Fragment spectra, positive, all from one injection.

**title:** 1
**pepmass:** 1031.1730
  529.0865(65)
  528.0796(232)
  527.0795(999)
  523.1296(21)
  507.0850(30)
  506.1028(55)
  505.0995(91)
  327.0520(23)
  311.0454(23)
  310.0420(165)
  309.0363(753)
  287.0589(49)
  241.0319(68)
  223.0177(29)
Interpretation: The ion is C46H40NaO26+. Another ion of the same compound would help confirm this. Much of the strong signal is not assigned to this ion. It comes off at 4.6 min.

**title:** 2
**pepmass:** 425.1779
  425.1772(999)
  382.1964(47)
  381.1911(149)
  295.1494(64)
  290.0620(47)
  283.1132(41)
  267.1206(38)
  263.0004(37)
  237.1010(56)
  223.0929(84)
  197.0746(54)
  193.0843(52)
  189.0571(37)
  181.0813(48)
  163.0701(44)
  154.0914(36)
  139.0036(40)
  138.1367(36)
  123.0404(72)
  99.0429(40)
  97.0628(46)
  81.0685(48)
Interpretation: Ion formula probably C19H30NaO9+. A better scan would help confirm this. It comes off at 4.9 min.
Possible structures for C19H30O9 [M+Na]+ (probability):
  C=CC(C)(CCC=C(C)C)OC1OC(COC(=O)CC(=O)O)C(O)C(O)C1O, p=0.10
  not listed, p=0.90

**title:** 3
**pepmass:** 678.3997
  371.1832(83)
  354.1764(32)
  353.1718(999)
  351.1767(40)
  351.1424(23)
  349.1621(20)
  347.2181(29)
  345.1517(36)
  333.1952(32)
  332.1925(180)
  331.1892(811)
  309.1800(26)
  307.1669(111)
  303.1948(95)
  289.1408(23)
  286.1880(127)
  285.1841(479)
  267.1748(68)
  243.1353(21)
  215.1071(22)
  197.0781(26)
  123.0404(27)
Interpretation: Ion formula probably C40H56NO8+. Another ion of the same compound would help confirm this. It comes off at 6.6 min.

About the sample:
Source given for the study: food metagenome
MS platform: maXis
Study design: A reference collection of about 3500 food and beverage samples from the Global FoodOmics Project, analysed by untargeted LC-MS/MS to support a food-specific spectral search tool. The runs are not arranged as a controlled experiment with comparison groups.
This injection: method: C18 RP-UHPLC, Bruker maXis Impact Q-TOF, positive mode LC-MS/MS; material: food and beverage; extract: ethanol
Title: Global Foodomics dataset 3500
